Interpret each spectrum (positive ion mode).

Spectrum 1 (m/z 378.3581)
[85.1014, 38.8] (C6H13+)
[89.0599, 100.0]
[90.0631, 14.2]
[133.0861, 37.5]
[134.0894, 11.4]
[151.0967, 69.4] (C6H15O4+)
[195.1229, 24.5]
[196.1261, 16.1]
[333.2252, 85.8]
[333.2998, 31.7] (C19H41O4+ (loss of C2H7N))
ID: [M+NH4]+ of C21H44O4; a weak lead is 2-[2-(2-pentadecoxyethoxy)ethoxy]ethanol, CCCCCCCCCCCCCCCOCCOCCOCCO or something close to it. (p = 0.51). Retention 658 s.
Ranked candidates for C21H44O4 [M+NH4]+: 2-[2-(2-pentadecoxyethoxy)ethoxy]ethanol, CCCCCCCCCCCCCCCOCCOCCOCCO 23%; something else 77%

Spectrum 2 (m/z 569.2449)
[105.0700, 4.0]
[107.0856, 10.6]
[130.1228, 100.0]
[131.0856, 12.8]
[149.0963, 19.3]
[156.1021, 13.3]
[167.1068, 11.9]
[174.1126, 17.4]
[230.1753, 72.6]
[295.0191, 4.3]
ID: By mass alone: 174.1126 C8H16NO3+, 167.1068 C10H15O2+, 156.1021 C8H14NO2+, 149.0963 C10H13O+, 131.0856 C10H11+, 130.1228 C7H16NO+, 107.0856 C8H11+. Retention 661 s.

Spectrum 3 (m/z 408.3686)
[89.0599, 100.0]
[111.1170, 19.2] (C8H15+)
[133.0861, 47.2]
[149.0236, 78.2]
[150.0269, 38.2]
[173.1541, 20.7] (C10H21O2+)
[195.1229, 62.2] (C8H19O5+)
[335.2411, 55.3]
[363.3110, 99.6] (C20H43O5+ (loss of C2H7N))
[408.3686, 43.8] (C22H50NO5+ (precursor))
ID: [M+NH4]+ of C22H46O5; a weak lead is 2-[2-[2-(2-tetradecoxyethoxy)ethoxy]ethoxy]ethanol, CCCCCCCCCCCCCCOCCOCCOCCOCCO or something close to it. (p = 0.50). Retention 660 s.
Ranked candidates for C22H46O5 [M+NH4]+: 2-[2-[2-(2-tetradecoxyethoxy)ethoxy]ethoxy]ethanol, CCCCCCCCCCCCCCOCCOCCOCCOCCO 30%; something else 70%

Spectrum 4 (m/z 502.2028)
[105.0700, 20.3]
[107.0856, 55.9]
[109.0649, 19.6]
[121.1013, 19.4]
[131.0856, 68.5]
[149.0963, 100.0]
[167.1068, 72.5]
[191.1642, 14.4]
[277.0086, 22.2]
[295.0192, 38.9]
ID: By mass alone: 167.1068 C10H15O2+, 149.0963 C10H13O+, 131.0856 C10H11+, 121.1013 C9H13+, 109.0649 C7H9O+, 107.0856 C8H11+, 105.0700 C8H9+. Retention 662 s.

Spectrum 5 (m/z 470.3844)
[81.0702, 36.6] (C6H9+)
[93.0699, 28.9] (C7H9+)
[95.0856, 26.3] (C7H11+)
[133.1013, 42.6] (C10H13+)
[151.1118, 23.0] (C10H15O+)
[161.0962, 25.7] (C11H13O+)
[231.1746, 20.5] (C16H23O+)
[243.1953, 44.1] (C14H27O3+)
[257.2115, 100.0] (C15H29O3+)
[470.3896, 22.0] (C27H52NO5+ (precursor))
ID: Tentative composition C27H52NO5+. This scan alone may not settle the call. (p = 0.88). Retention 674 s.

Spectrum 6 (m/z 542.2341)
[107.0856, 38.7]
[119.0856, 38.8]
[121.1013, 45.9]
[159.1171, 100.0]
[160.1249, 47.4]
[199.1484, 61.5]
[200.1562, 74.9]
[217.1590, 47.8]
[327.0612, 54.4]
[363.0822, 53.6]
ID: By mass alone: 159.1171 C12H15+, 121.1013 C9H13+, 119.0856 C9H11+, 107.0856 C8H11+. Retention 666 s.

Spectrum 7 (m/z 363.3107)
[85.1014, 17.1] (C6H13+)
[89.0598, 100.0]
[97.1013, 3.1]
[107.0704, 6.2] (C4H11O3+)
[133.0861, 38.6]
[151.0968, 7.1] (C6H15O4+)
[151.1120, 14.0] (C10H15O+)
[177.1125, 6.6]
[195.1229, 21.6] (C8H19O5+ (loss of C12H24))
[363.3096, 5.3] (C20H43O5+ (precursor))
ID: [M+H]+ of C20H42O5; a weak lead is 3,6,9,12-Tetraoxatetracosan-1-ol, CCCCCCCCCCCCOCCOCCOCCOCCO or something close to it. (p = 0.58). Retention 660 s.
Ranked candidates for C20H42O5 [M+H]+: 3,6,9,12-Tetraoxatetracosan-1-ol, CCCCCCCCCCCCOCCOCCOCCOCCO 30%; 2-[2-[2-[2-(3-methylundecoxy)ethoxy]ethoxy]ethoxy]ethanol, CCCCCCCCC(C)CCOCCOCCOCCOCCO 3%; something else 67%

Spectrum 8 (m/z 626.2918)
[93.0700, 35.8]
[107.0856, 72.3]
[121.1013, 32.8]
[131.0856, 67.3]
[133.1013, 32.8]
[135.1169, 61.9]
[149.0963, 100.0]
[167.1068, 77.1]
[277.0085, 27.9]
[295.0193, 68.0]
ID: Formula candidates: C29H44N3O12+, score 0.25. By mass alone: 167.1068 C10H15O2+, 149.0963 C10H13O+, 135.1169 C10H15+, 133.1013 C10H13+, 131.0856 C10H11+, 121.1013 C9H13+, 107.0856 C8H11+, 93.0700 C7H9+. Retention 673 s.

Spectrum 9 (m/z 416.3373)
[81.0701, 4.3] (C6H9+)
[91.0543, 5.8] (C7H7+)
[93.0700, 100.0] (C7H9+)
[105.0700, 5.9] (C8H9+)
[107.0856, 3.9]
[111.1169, 38.2] (C8H15+)
[129.1275, 5.8] (C8H17O+)
[133.1013, 92.7] (C10H13+)
[151.1119, 90.2] (C10H15O+)
[199.1693, 11.8] (C12H23O2+)
ID: Composition C23H46NO5+; not identified further. This scan alone may not settle the call. (p = 0.97). Retention 667 s.

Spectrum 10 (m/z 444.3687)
[89.0598, 11.3]
[93.0700, 87.7] (C7H9+)
[111.1169, 49.3] (C8H15+)
[121.0649, 8.9] (C8H9O+)
[133.1013, 89.8] (C10H13+)
[151.1119, 100.0] (C10H15O+)
[165.0912, 6.9] (C10H13O2+)
[196.1697, 7.4] (C12H22NO+)
[199.1693, 20.8] (C12H23O2+)
[315.1806, 16.4]
ID: Ion C25H50NO5+, likely [M+NH4]+ of C25H46O5; structure open. This scan alone may not settle the call. (p = 0.82). Retention 666 s.

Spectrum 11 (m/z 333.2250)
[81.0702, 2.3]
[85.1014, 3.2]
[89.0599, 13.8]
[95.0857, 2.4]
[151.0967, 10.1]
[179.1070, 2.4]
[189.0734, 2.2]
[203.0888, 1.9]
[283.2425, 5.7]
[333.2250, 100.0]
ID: By mass alone: 151.0967 C6H15O4+, 95.0857 C7H11+, 89.0599 C4H9O2+, 85.1014 C6H13+, 81.0702 C6H9+. Commonly read as 89.0599 (polyethylene glycol unit), though other structures fit. Retention 670 s.

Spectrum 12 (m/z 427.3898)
[81.0701, 3.3]
[83.0858, 2.8]
[95.0856, 6.2] (C7H11+)
[109.1012, 4.9] (C8H13+)
[133.1013, 3.3]
[175.1484, 13.2] (C13H19+)
[193.1589, 11.9] (C13H21O+)
[211.1694, 7.6] (C13H23O2+)
[228.1961, 100.0] (C13H26NO2+ (loss of C12H25NO))
[229.1800, 2.8]
ID: Tentative composition C25H51N2O3+. This ion alone may not settle the call. (p = 0.73). Retention 666 s.

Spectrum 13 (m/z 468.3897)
[85.1014, 14.1] (C6H13+)
[89.0599, 100.0]
[107.0856, 3.7]
[111.1170, 3.6]
[117.0911, 4.1] (C6H13O2+)
[133.0860, 52.8]
[177.1124, 14.5]
[257.2478, 6.5] (C16H33O2+)
[283.1755, 17.4] (C12H27O7+ (loss of C12H27N))
[451.3634, 17.7] (C24H51O7+ (loss of NH3))
ID: Ion C24H54NO7+, likely [M+NH4]+ of C24H50O7; structure open. (p = 0.81). Retention 660 s.
Ranked candidates for C24H50O7 [M+NH4]+: Hexaethylene glycol monododecyl ether, CCCCCCCCCCCCOCCOCCOCCOCCOCCOCCO 38%; CCCCCCCCCCC(C)OCCOCCOCCOCCOCCOCCO (in silico) 5%; something else 57%

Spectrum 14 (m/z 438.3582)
[89.0599, 23.8]
[95.0492, 99.9] (C6H7O+)
[113.0598, 99.9] (C6H9O2+)
[121.1013, 22.5] (C9H13+)
[133.0860, 14.8]
[145.1013, 7.3] (C11H13+)
[185.1325, 10.3] (C14H17+)
[203.1433, 21.5] (C14H19O+)
[221.1539, 100.0] (C14H21O2+)
[239.1653, 98.7]
ID: Tentative composition C26H48NO4+. (p = 0.66). Retention 665 s.

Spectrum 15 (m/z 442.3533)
[81.0701, 44.4] (C6H9+)
[93.0699, 50.2] (C7H9+)
[95.0492, 63.9] (C6H7O+)
[95.0857, 34.9] (C7H11+)
[111.1170, 100.0] (C8H15+)
[121.1014, 36.8] (C9H13+)
[133.1014, 32.2] (C10H13+)
[199.1693, 50.9] (C12H23O2+)
[203.1437, 40.8] (C14H19O+)
[221.1539, 36.1] (C14H21O2+)
ID: Tentative composition C25H48NO5+. This scan alone may not settle the call. (p = 0.84). Retention 670 s.

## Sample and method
Source given for the study: environmental samples
Instrument: Q Exactive
Study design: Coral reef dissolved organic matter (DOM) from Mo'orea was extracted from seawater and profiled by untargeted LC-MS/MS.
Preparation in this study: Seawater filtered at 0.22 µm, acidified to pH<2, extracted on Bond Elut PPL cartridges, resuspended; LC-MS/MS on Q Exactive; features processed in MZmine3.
Material: seawater DOM (PPL extract)
Method: Q Exactive LC-MS/MS, PPL extract
Setting: coral reef, Mo'orea
Title: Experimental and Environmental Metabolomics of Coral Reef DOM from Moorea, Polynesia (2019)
